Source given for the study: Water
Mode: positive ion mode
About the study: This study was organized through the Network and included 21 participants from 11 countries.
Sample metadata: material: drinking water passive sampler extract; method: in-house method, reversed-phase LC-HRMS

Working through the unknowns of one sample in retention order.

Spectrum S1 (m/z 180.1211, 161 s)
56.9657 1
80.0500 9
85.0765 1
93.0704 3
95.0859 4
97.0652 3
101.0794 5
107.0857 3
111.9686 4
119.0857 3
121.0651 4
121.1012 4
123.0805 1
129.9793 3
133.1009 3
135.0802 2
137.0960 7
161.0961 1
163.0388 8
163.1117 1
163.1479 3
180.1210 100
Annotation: Fragments with one fitting formula: 85.0765 C4H9N2+. No confident formula. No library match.

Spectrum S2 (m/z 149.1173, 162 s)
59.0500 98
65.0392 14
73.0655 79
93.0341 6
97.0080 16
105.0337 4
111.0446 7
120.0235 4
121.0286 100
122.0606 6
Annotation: Ion C7H17O3+, likely [M+H]+ of C7H16O3; structure open. A better scan would help confirm this. Estimated probability 0.91.
Peak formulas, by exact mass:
73.0655 C4H9O+
65.0392 C5H5+
59.0500 C3H7O+

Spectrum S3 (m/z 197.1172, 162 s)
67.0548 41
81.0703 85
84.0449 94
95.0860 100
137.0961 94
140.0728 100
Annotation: Best ion formula, uncertain: C11H17O3+. Estimated probability 0.73.
Peak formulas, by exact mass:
137.0961 C9H13O+
95.0860 C7H11+
81.0703 C6H9+
67.0548 C5H7+

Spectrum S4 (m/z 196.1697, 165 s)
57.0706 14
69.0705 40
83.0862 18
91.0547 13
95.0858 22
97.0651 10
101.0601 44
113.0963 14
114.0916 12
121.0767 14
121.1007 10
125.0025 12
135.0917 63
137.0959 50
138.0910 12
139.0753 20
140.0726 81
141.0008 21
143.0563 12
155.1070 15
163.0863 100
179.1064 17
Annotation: The ion is C12H22NO+. A better scan would help confirm this. Some main peaks are unassigned, so the spectrum may be mixed.

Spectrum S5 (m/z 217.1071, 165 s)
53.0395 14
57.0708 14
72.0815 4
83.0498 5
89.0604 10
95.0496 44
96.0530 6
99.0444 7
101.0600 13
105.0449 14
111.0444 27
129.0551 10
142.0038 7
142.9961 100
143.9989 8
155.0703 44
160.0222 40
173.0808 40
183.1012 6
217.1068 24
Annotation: Best ion formula, uncertain: C10H17O5+. Estimated probability 0.52.
Peak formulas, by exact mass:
217.1068 C10H17O5+ precursor
173.0808 C8H13O4+
155.0703 C8H11O3+
129.0551 C6H9O3+
111.0444 C6H7O2+
101.0600 C5H9O2+
99.0444 C5H7O2+
95.0496 C6H7O+
89.0604 C4H9O2+
83.0498 C5H7O+
57.0708 C4H9+
53.0395 C4H5+

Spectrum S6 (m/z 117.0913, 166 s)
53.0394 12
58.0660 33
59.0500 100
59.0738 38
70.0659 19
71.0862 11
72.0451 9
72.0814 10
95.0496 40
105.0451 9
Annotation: The ion at 59.0500 would be the monomer if this is a proton-bound dimer. Precursor loses CH2O2 to 71.0862. No confident formula. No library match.

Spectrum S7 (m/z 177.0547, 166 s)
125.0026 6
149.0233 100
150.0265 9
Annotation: Best ion formula, uncertain: C10H9O3+. May be an in-source fragment. Estimated probability 0.52.
Peak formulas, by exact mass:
149.0233 C8H5O3+

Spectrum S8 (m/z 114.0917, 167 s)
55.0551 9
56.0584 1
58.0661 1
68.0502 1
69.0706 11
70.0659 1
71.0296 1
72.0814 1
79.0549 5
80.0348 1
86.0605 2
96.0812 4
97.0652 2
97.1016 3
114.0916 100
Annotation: [M+H]+ of C6H11NO; probably Caprolactam, OC1=NCCCCC1 or a near isomer. Estimated probability 0.72.
Ranked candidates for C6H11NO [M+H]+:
Caprolactam, OC1=NCCCCC1 (0.35)
Cyclohexanone oxime, ON=C1CCCCC1 (0.07)
none of these (0.58)
Peak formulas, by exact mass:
114.0916 C6H12NO+ precursor
97.0652 C6H9O+
96.0812 C6H10N+
86.0605 C4H8NO+
79.0549 C6H7+
72.0814 C4H10N+
70.0659 C4H8N+
69.0706 C5H9+
68.0502 C4H6N+
58.0661 C3H8N+
55.0551 C4H7+

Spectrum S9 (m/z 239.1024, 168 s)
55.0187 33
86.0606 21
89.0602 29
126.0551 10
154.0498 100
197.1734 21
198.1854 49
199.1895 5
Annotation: Ion C11H15N2O4+, likely [M+H]+ of C11H14N2O4; structure open. Estimated probability 0.75.
Ranked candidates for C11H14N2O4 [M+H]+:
O=C1CCCN1C(=O)CCN1C(=O)CCC1=O (in silico) (0.11)
1,3-bis(2-oxopyrrolidin-1-yl)propane-1,3-dione, O=C1CCCN1C(=O)CC(=O)N1CCCC1=O (0.07)
none of these (0.82)
Peak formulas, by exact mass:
154.0498 C7H8NO3+
126.0551 C6H8NO2+
89.0602 C4H9O2+
86.0606 C4H8NO+
55.0187 C3H3O+

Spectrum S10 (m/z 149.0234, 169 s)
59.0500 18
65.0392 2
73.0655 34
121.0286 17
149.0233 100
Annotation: The ion is C8H5O3+. A better scan would help confirm this.

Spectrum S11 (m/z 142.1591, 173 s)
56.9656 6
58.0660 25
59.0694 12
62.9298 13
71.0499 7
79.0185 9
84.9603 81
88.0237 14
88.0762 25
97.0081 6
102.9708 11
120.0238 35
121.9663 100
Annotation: Best ion formula, uncertain: C9H20N+. The call may need more than this one scan. Some main peaks are unassigned, so the spectrum may be mixed.

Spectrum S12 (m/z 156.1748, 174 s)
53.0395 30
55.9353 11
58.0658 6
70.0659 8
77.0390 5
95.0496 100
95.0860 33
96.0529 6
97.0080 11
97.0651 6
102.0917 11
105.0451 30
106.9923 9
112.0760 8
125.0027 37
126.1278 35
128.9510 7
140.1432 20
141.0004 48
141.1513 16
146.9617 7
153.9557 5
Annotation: Best ion formula, uncertain: C10H22N+. Some main peaks are unassigned, so the spectrum may be mixed.

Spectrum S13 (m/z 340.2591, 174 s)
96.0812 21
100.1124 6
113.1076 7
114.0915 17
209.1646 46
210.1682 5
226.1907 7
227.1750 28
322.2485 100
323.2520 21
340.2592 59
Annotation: [M+H]+ of C18H33N3O3, probably O=C1CCCCCNC(=O)CCCCCNC(=O)CCCCCN1. Estimated probability 0.74.
Ranked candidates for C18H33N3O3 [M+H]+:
O=C1CCCCCNC(=O)CCCCCNC(=O)CCCCCN1 (0.74)
none of these (0.26)
Peak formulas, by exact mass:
340.2592 C18H34N3O3+ precursor
322.2485 C18H32N3O2+
227.1750 C12H23N2O2+
226.1907 C12H24N3O+
209.1646 C12H21N2O+
114.0915 C6H12NO+
113.1076 C6H13N2+
100.1124 C6H14N+
96.0812 C6H10N+

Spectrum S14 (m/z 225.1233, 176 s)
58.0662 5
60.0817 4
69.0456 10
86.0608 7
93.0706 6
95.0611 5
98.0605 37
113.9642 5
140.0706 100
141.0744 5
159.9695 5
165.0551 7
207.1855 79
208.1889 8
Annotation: Best ion formula, uncertain: C11H17N2O3+. Estimated probability 0.64.
Peak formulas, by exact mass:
165.0551 C9H9O3+
140.0706 C7H10NO2+
98.0605 C5H8NO+
95.0611 C5H7N2+
93.0706 C7H9+
86.0608 C4H8NO+
69.0456 C3H5N2+
60.0817 C3H10N+

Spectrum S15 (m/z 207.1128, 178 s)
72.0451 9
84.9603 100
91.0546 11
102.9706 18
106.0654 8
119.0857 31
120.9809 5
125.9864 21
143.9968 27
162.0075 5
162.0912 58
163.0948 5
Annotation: The ion is C11H15N2O2+. Some main peaks are unassigned, so the spectrum may be mixed.

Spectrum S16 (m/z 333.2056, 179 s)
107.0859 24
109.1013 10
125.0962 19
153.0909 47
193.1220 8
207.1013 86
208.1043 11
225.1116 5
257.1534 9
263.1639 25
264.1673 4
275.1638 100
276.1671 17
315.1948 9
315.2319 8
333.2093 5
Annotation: Tentatively Cannabichromanon, CCCCCc1cc(O)c2c(c1)OC(C)(C)C(CCC(C)=O)C2=O or a related isomer (C20H28O4, [M+H]+). Class: Benzopyrans. Estimated probability 0.52.
Ranked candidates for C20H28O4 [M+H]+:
Cannabichromanon, CCCCCc1cc(O)c2c(c1)OC(C)(C)C(CCC(C)=O)C2=O (0.47)
none of these (0.53)
Peak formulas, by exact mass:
333.2093 C20H29O4+ precursor
315.1948 C20H27O3+
275.1638 C17H23O3+
263.1639 C16H23O3+
257.1534 C17H21O2+
225.1116 C12H17O4+
207.1013 C12H15O3+
193.1220 C12H17O2+
153.0909 C9H13O2+
125.0962 C8H13O+
109.1013 C8H13+
107.0859 C8H11+

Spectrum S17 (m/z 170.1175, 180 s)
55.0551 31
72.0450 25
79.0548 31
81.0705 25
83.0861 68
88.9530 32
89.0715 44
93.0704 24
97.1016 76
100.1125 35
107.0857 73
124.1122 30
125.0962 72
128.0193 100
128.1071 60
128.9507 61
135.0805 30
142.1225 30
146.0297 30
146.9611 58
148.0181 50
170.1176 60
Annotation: The ion is C9H16NO2+. Estimated probability 0.99.
Peak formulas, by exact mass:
170.1176 C9H16NO2+ precursor
142.1225 C8H16NO+
135.0805 C9H11O+
128.1071 C7H14NO+
125.0962 C8H13O+
124.1122 C8H14N+
107.0857 C8H11+
100.1125 C6H14N+
97.1016 C7H13+
93.0704 C7H9+
83.0861 C6H11+
81.0705 C6H9+
79.0548 C6H7+
72.0450 C3H6NO+
55.0551 C4H7+

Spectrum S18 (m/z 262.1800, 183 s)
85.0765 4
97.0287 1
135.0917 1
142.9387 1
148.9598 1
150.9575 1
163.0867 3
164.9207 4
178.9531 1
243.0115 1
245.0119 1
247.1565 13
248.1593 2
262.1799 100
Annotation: Best ion formula, uncertain: C16H24NO2+.

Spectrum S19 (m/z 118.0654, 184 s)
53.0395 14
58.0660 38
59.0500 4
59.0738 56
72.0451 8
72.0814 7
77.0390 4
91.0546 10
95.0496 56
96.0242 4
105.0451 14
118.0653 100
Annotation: Best ion formula, uncertain: C8H8N+. The call may need more than this one scan.

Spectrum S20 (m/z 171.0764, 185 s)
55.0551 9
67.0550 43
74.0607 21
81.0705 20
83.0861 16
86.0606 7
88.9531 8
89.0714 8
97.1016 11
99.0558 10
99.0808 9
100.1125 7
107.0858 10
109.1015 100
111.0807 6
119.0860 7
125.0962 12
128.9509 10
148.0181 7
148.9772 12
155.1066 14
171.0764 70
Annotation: Best ion formula, uncertain: C7H11N2O3+. The call may need more than this one scan.

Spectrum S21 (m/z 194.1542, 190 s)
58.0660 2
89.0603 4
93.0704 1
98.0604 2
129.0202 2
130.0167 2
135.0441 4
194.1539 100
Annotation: Best ion formula, uncertain: C12H20NO+. The call may need more than this one scan.

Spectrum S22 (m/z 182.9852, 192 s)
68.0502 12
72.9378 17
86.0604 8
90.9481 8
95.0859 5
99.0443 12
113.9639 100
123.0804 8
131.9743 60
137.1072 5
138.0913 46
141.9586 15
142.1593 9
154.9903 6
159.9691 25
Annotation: Likely inorganic or metal-containing ion. Estimated probability 0.80.
